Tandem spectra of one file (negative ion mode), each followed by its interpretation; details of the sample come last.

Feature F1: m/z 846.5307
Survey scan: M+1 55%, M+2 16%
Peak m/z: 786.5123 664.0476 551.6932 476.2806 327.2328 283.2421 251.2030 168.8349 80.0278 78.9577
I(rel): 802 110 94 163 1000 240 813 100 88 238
C47H77NO10P-; most likely C46H76NO8P as [M+HCOO]-. No structure assigned. RT = 256 s Collision energy 40.

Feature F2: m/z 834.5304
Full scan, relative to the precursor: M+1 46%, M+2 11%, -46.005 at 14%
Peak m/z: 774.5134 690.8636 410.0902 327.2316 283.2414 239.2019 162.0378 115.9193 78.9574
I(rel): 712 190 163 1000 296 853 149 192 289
Ion formula C46H77NO10P-; adduct and structure open. RT = 294 s Collision energy 40.

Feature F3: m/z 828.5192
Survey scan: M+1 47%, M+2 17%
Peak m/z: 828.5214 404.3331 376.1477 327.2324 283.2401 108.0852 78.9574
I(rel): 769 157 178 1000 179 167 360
assignment: [C47H75NO9P- (precursor)] [C29H42N-] - [C22H31O2-] - - -
Tentatively the lipid PE 42:9;O (C47H76NO9P, [M-H]-). A better scan would help confirm this. RT = 323 s Collision energy 40.

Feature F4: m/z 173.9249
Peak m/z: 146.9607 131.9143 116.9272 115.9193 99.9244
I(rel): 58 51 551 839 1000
Reads as metal adduct ion. RT = 325 s Collision energy 40.

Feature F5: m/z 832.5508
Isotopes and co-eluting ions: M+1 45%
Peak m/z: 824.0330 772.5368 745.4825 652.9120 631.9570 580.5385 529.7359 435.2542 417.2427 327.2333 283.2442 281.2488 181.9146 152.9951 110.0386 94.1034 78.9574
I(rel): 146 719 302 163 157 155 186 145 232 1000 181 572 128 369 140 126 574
assignment: - - [C43H70O8P- loss of C4H9NO] - - - - [C28H35O4-] [C28H33O3-] [C22H31O2-] - [C18H33O2-] - [C3H6O5P-] - - -
Best ion formula, uncertain: C47H79NO9P-. Another ion of the same compound would help confirm this. RT = 341 s Collision energy 40.

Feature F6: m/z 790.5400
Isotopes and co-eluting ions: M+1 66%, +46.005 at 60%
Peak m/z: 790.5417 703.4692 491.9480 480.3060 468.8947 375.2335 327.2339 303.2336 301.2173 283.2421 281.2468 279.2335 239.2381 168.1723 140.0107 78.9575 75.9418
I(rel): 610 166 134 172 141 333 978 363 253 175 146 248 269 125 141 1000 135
assignment: [C45H77NO8P- (precursor)] [C41H68O7P- loss of C4H9NO] - - - [C26H31O2-] - [C20H31O2-] [C20H29O2-] [C21H31-] - [C18H31O2-] [C16H31O-] - [C6H4O4-•] - -
Ion formula C45H77NO8P-; adduct and structure open. Class: Glycerophospholipids. RT = 359 s Collision energy 40.

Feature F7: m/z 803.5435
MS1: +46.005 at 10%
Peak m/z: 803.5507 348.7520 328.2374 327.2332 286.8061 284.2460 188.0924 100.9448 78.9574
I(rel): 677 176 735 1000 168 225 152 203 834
Best ion formula, uncertain: C46H77NO8P-. The selected precursor is its M+1 isotope peak. RT = 383 s Collision energy 40.

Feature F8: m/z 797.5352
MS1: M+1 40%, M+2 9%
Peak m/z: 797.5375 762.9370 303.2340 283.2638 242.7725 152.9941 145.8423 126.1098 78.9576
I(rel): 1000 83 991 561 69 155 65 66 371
Ion formula C44H78O10P-; adduct and structure open. A better scan would help confirm this. RT = 457 s Collision energy 40.

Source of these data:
Sample origin: Mus musculus
Instrument: Thermo Q Exactive Plus Orbitrap
Material: heart
Time: 3 days post-surgery
Method: negative ion mode, reversed phase C18
Treatment: transverse aortic constriction
Genotype: Fgf21 floxed control (wild type)
Sample metadata: surgery: TAC
Project: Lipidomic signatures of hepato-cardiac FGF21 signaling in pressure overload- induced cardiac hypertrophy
